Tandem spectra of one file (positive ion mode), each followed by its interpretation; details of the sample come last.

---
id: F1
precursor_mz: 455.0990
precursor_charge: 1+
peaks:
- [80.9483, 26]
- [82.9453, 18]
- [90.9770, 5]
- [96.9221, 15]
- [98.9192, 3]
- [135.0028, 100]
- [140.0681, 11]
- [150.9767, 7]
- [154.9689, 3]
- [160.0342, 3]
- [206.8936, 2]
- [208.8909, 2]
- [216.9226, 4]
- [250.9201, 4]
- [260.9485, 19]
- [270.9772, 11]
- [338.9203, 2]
Reads as inorganic or metal-containing ion. Confidence 0.80. Retention time: 17 s.

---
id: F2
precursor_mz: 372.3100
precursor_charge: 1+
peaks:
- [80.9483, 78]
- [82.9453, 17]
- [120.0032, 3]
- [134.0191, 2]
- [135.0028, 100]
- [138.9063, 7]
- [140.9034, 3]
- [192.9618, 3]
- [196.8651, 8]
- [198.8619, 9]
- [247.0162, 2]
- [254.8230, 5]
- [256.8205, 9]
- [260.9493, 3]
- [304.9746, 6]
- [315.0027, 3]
Tentative composition C21H42NO4+. This scan alone may not settle the call. Much of the strong signal is not assigned to this ion. Retention time: 20 s.

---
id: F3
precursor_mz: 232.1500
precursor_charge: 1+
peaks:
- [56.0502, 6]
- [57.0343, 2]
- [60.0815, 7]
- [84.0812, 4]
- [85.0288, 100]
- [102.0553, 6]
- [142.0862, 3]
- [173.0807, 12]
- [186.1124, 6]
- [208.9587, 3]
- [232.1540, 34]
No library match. No formula scored well. By mass alone: 60.0815 C3H10N+, 56.0502 C3H6N+. Retention time: 49 s.

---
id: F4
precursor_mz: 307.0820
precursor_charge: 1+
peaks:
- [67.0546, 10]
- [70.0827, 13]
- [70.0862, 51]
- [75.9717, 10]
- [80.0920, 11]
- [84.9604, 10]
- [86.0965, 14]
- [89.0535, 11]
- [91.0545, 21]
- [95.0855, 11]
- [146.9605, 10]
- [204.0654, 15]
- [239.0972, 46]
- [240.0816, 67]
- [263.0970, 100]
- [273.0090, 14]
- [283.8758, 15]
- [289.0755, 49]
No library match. No formula scored well. By mass alone: 91.0545 C7H7+, 86.0965 C5H12N+, 67.0546 C5H7+. Retention time: 147 s.

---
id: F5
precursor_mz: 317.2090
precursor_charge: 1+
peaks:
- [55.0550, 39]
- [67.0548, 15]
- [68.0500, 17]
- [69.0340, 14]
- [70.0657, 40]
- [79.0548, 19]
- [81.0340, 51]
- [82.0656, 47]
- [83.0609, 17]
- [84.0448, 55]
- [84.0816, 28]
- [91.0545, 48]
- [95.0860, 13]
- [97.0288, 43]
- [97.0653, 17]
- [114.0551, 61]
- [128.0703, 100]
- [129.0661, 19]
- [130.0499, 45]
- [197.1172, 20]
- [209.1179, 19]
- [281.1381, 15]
Tentative composition C15H29N2O5+. Confidence 0.64. Retention time: 183 s.
Peak formulas, by exact mass: m/z 209.1179 C12H17O3+ loss of C3H12N2O2; m/z 197.1172 C11H17O3+ loss of C4H12N2O2; m/z 130.0499 C5H8NO3+ loss of C10H21NO2; m/z 129.0661 C5H9N2O2+ loss of C10H20O3; m/z 128.0703 C6H10NO2+ loss of C9H19NO3; m/z 114.0551 C5H8NO2+; m/z 97.0653 C6H9O+; m/z 97.0288 C5H5O2+; m/z 95.0860 C7H11+; m/z 91.0545 C7H7+; m/z 84.0816 C5H10N+; m/z 84.0448 C4H6NO+; m/z 83.0609 C4H7N2+; m/z 82.0656 C5H8N+; m/z 81.0340 C5H5O+; m/z 79.0548 C6H7+; m/z 70.0657 C4H8N+; m/z 69.0340 C4H5O+; m/z 68.0500 C4H6N+; m/z 67.0548 C5H7+; m/z 55.0550 C4H7+

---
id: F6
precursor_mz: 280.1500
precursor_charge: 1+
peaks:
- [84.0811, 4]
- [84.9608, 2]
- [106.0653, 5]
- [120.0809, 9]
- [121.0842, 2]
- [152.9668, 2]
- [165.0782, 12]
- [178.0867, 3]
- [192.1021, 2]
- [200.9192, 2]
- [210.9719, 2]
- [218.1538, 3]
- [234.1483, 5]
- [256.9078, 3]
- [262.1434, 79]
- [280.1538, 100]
Reads as inorganic or metal-containing ion. This scan alone may not settle the call. Confidence 0.78. Retention time: 178 s.

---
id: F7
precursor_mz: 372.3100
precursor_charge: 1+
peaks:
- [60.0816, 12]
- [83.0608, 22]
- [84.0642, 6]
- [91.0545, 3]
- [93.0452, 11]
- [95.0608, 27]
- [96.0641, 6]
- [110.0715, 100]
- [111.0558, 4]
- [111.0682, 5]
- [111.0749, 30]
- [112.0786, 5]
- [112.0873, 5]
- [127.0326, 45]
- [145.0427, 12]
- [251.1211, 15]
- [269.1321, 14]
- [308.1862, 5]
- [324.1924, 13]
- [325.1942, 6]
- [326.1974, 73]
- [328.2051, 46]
Tentative composition C21H42NO4+. This scan alone may not settle the call. Retention time: 155 s.

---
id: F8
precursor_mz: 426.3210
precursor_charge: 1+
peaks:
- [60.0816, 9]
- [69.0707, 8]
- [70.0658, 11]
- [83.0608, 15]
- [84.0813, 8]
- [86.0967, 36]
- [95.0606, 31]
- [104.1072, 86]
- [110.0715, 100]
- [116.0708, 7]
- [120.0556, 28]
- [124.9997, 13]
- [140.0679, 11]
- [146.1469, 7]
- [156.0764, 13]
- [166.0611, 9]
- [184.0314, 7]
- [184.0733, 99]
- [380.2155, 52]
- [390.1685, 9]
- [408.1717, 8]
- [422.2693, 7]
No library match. No formula scored well. By mass alone: 116.0708 C5H10NO2+, 104.1072 C5H14NO+, 95.0606 C5H7N2+, 86.0967 C5H12N+, 84.0813 C5H10N+, 83.0608 C4H7N2+, 70.0658 C4H8N+, 69.0707 C5H9+, 60.0816 C3H10N+. Retention time: 176 s.

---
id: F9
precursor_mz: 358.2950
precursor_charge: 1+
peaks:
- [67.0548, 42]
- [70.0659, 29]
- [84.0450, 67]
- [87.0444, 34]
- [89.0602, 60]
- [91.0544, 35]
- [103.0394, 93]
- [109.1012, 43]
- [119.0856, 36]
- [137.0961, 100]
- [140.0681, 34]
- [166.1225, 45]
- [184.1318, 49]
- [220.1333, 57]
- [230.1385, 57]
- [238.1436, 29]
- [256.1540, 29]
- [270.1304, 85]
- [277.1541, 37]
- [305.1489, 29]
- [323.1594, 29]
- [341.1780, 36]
Tentative composition C20H40NO4+. Confidence 0.76. Retention time: 168 s.
Peak formulas, by exact mass: m/z 230.1385 C11H20NO4+ loss of C9H20; m/z 166.1225 C10H16NO+ loss of C10H24O3; m/z 137.0961 C9H13O+; m/z 119.0856 C9H11+; m/z 109.1012 C8H13+; m/z 103.0394 C4H7O3+; m/z 91.0544 C7H7+; m/z 87.0444 C4H7O2+; m/z 84.0450 C4H6NO+; m/z 70.0659 C4H8N+; m/z 67.0548 C5H7+

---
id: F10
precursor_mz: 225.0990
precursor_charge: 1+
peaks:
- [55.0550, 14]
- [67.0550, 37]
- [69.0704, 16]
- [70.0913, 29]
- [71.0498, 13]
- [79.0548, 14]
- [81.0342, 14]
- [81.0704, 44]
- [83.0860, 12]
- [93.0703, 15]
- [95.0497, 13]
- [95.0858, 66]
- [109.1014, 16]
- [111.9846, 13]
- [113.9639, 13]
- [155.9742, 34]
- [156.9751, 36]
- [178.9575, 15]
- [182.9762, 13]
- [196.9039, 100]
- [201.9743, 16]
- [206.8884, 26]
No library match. No formula scored well. By mass alone: 109.1014 C8H13+, 95.0858 C7H11+, 93.0703 C7H9+, 83.0860 C6H11+, 81.0704 C6H9+, 79.0548 C6H7+, 69.0704 C5H9+, 67.0550 C5H7+, 55.0550 C4H7+. Retention time: 101 s.

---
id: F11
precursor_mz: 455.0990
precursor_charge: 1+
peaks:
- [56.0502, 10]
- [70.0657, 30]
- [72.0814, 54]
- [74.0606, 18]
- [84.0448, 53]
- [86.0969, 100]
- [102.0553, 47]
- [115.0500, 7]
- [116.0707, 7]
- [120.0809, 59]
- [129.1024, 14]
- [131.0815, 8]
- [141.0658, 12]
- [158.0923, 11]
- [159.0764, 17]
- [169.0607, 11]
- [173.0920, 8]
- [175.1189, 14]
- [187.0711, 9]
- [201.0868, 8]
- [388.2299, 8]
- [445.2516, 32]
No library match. No formula scored well. By mass alone: 120.0809 C8H10N+, 116.0707 C5H10NO2+, 102.0553 C4H8NO2+, 86.0969 C5H12N+, 84.0448 C4H6NO+, 74.0606 C3H8NO+, 72.0814 C4H10N+, 70.0657 C4H8N+, 56.0502 C3H6N+. Retention time: 194 s.

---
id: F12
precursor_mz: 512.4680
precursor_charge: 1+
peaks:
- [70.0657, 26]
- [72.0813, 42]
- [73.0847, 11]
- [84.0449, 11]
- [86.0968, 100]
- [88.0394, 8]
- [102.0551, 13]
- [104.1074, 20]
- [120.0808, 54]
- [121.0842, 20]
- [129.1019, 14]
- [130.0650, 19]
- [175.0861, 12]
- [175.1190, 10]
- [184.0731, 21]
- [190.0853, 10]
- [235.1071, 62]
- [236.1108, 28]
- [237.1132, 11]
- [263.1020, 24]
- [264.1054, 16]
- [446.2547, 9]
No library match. No formula scored well. By mass alone: 120.0808 C8H10N+, 104.1074 C5H14NO+, 102.0551 C4H8NO2+, 88.0394 C3H6NO2+, 86.0968 C5H12N+, 84.0449 C4H6NO+, 72.0813 C4H10N+, 70.0657 C4H8N+. Retention time: 191 s.

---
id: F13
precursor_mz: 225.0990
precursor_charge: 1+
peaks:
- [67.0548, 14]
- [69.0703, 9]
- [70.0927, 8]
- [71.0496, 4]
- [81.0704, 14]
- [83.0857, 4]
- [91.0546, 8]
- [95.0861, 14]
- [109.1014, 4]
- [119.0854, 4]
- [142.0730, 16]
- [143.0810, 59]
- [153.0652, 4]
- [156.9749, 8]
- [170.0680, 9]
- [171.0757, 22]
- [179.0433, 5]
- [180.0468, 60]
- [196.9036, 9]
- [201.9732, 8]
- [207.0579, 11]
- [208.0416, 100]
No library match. No formula scored well. By mass alone: 95.0861 C7H11+, 91.0546 C7H7+, 81.0704 C6H9+, 69.0703 C5H9+, 67.0548 C5H7+. Retention time: 153 s.

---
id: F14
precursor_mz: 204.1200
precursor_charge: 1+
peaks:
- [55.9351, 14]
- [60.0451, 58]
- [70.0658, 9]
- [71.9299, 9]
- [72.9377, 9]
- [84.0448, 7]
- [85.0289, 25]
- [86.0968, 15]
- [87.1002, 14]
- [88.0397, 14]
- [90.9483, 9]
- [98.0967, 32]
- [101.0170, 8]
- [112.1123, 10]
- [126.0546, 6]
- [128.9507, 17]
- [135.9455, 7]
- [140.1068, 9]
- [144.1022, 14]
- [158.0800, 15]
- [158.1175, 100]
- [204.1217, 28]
Reads as inorganic or metal-containing ion. This scan alone may not settle the call. Confidence 0.78. Retention time: 31 s.

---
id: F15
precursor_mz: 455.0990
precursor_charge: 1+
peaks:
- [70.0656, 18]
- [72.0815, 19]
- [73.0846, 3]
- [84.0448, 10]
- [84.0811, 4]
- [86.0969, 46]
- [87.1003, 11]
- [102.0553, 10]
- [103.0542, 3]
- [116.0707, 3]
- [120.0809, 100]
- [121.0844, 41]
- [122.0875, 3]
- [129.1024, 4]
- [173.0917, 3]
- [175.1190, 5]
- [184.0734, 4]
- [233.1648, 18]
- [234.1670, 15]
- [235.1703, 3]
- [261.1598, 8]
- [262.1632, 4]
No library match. No formula scored well. By mass alone: 120.0809 C8H10N+, 102.0553 C4H8NO2+, 86.0969 C5H12N+, 84.0448 C4H6NO+, 72.0815 C4H10N+, 70.0656 C4H8N+. Retention time: 172 s.

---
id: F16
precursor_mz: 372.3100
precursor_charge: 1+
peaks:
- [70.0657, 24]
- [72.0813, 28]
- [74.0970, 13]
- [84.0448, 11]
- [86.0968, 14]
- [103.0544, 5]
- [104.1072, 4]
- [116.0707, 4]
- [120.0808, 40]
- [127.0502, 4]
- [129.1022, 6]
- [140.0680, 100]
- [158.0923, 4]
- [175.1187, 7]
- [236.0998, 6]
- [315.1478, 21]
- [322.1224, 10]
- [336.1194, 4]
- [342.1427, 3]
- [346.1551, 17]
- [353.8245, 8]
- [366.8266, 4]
Tentative composition C21H42NO4+. This scan alone may not settle the call. Much of the strong signal is not assigned to this ion. Retention time: 189 s.

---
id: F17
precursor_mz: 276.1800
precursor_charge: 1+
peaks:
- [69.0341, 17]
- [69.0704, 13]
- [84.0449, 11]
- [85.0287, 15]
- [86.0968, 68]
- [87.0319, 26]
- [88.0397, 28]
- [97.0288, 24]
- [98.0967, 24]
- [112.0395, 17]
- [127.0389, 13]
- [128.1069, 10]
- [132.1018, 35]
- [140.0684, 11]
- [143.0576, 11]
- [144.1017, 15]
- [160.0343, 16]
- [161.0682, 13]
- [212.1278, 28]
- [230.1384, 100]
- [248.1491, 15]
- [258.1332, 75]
Reads as inorganic or metal-containing ion. This scan alone may not settle the call. Confidence 0.78. Retention time: 22 s.

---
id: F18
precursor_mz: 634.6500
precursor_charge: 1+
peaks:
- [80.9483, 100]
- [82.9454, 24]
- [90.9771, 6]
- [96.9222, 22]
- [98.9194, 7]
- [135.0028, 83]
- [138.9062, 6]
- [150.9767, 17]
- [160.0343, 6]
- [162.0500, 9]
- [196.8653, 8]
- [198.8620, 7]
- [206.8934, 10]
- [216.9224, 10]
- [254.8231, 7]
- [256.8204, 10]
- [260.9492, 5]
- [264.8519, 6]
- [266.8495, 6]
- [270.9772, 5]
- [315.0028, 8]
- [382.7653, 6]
Reads as inorganic or metal-containing ion. Confidence 0.80. Retention time: 17 s.

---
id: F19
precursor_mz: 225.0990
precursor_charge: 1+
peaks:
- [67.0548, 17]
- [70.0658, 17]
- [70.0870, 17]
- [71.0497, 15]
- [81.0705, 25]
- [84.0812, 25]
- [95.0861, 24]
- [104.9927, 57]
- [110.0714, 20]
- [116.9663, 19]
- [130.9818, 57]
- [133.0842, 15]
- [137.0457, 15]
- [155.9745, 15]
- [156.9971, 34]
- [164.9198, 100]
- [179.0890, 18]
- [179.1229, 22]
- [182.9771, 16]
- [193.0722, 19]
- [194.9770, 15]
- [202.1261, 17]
Reads as inorganic or metal-containing ion. This scan alone may not settle the call. Confidence 0.78. Retention time: 33 s.

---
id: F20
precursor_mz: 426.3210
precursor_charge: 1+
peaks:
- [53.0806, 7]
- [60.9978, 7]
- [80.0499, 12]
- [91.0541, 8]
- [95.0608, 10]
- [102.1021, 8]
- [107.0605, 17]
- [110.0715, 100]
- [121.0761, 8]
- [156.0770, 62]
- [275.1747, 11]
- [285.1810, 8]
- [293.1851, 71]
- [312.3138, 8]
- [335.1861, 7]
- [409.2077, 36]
[M+NH4]+ of C24H40O5; best candidate, uncertain: cholic acid, CC(CCC(=O)O)C1CCC2C3C(O)CC4CC(O)CCC4(C)C3CC(O)C12C. Confidence 0.64. Retention time: 127 s.
Peak formulas, by exact mass: m/z 91.0541 C7H7+
Structure candidates for C24H40O5 [M+NH4]+, most likely first: cholic acid, CC(CCC(=O)O)C1CCC2C3C(O)CC4CC(O)CCC4(C)C3CC(O)C12C (0.64); something else (0.36)

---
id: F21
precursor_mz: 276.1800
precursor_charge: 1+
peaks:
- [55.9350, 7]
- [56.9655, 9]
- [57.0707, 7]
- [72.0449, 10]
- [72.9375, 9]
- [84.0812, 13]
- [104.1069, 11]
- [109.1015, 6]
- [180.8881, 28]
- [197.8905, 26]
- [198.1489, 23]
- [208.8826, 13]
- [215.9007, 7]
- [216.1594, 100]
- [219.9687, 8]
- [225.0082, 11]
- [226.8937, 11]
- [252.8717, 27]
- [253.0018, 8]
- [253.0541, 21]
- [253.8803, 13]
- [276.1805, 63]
Tentative composition C13H26NO5+. Confidence 0.59. Retention time: 163 s.
Peak formulas, by exact mass: m/z 276.1805 precursor; m/z 216.1594 C11H22NO3+ loss of C2H4O2; m/z 198.1489 C11H20NO2+ loss of C2H6O3; m/z 109.1015 C8H13+ loss of C5H13NO5; m/z 104.1069 C5H14NO+ loss of C8H12O4; m/z 84.0812 C5H10N+ loss of C8H16O5; m/z 72.0449 C3H6NO+; m/z 57.0707 C4H9+

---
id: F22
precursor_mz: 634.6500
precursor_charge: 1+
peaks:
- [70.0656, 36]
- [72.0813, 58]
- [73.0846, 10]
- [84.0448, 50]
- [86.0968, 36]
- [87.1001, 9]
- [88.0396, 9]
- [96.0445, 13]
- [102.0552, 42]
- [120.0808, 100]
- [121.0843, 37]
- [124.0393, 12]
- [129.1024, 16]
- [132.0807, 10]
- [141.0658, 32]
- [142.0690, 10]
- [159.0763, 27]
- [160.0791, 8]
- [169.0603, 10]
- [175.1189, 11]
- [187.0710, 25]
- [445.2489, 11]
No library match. Ranked ion formulas (unconfirmed): C42H84NO2+, score 0.34. By mass alone: 120.0808 C8H10N+, 102.0552 C4H8NO2+, 88.0396 C3H6NO2+, 86.0968 C5H12N+, 84.0448 C4H6NO+, 72.0813 C4H10N+, 70.0656 C4H8N+. Retention time: 193 s.

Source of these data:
Organism: Papio
Mass spectrometer: Q Exactive
Preparation in this study: Baboon blood extracts; polar-C18 column, 12.5 min run, positive mode PRM on Q Exactive Plus.
Method: polar-C18, positive PRM, Q Exactive Plus
Material: blood
Project: Massive UTEP BB Pos PRM 04192019
